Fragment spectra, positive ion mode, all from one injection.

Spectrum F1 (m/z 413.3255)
(105.070, 417) [C8H9+]
(107.086, 696) [C8H11+]
(109.101, 464) [C8H13+]
(111.081, 254) [C7H11O+]
(113.060, 195)
(119.086, 786) [C9H11+]
(121.101, 566) [C9H13+]
(123.042, 474)
(123.080, 398) [C8H11O+]
(123.117, 274) [C9H15+]
(125.096, 209)
(133.101, 404) [C10H13+]
(135.117, 715) [C10H15+]
(137.133, 5439) [C10H17+]
(138.136, 282)
(155.143, 2568) [C10H19O+]
(161.133, 2644) [C12H17+]
(163.148, 2644) [C12H19+]
(164.152, 206)
(179.143, 1786) [C12H19O+]
(181.159, 2424) [C12H21O+]
(183.175, 224) [C12H23O+]
(197.154, 327) [C12H21O2+]
(199.170, 643) [C12H23O2+]
(209.079, 900)
(223.094, 423)
(283.116, 338)
(413.324, 10000) [C24H45O5+ (precursor)]
Annotation: Ion formula probably C24H45O5+. Class: Fatty Acyls. This scan alone may not settle the call. Estimated probability 0.86. Eluted at 8.3 min.

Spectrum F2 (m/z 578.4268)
(107.086, 787) [C8H11+]
(109.101, 653) [C8H13+]
(111.044, 424) [C6H7O2+]
(111.081, 648) [C7H11O+]
(115.076, 609) [C6H11O2+]
(121.101, 553) [C9H13+]
(123.081, 415) [C8H11O+]
(125.096, 444) [C8H13O+]
(129.055, 1215) [C6H9O3+]
(135.117, 3611) [C10H15+]
(139.112, 551) [C9H15O+]
(143.107, 511) [C8H15O2+]
(153.128, 10000) [C10H17O+]
(154.131, 544)
(163.148, 4417) [C12H19+]
(164.092, 396)
(171.138, 9302) [C10H19O2+]
(172.142, 434)
(181.159, 7759) [C12H21O+]
(182.162, 543)
(189.149, 471) [C10H21O3+]
(191.180, 3711) [C14H23+]
(199.169, 7949) [C12H23O2+]
(200.173, 523)
(209.190, 6133) [C14H25O+]
(210.194, 547)
(227.201, 5649) [C14H27O2+]
(228.204, 507)
Annotation: Ion formula probably C30H60NO9+. Estimated probability 0.56. Eluted at 8.4 min.

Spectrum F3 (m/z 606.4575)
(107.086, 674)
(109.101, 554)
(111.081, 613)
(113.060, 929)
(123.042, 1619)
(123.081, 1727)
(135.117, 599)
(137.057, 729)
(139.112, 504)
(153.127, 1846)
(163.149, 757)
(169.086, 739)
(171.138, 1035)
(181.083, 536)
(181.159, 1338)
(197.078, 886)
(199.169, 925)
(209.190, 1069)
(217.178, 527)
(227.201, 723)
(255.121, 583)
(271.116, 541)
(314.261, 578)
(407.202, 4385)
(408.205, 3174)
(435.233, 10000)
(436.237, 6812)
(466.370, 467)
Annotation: Small ions: 171.138 C10H19O2+, 163.149 C12H19+, 153.127 C10H17O+, 139.112 C9H15O+, 135.117 C10H15+, 123.081 C8H11O+, 113.060 C6H9O2+, 111.081 C7H11O+, 109.101 C8H13+, 107.086 C8H11+. No confident formula. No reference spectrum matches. Eluted at 8.4 min.

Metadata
Organism or sample type: Pseudomonas sp. OV184
Instrument: Q Exactive
Medium: R2A
Method: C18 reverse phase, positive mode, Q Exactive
Material: culture supernatant
Extract: methanol-water (1:1)
Strain: Pseudomonas sp. OV184
Study: Populus trees 153 microbial isolates
Repository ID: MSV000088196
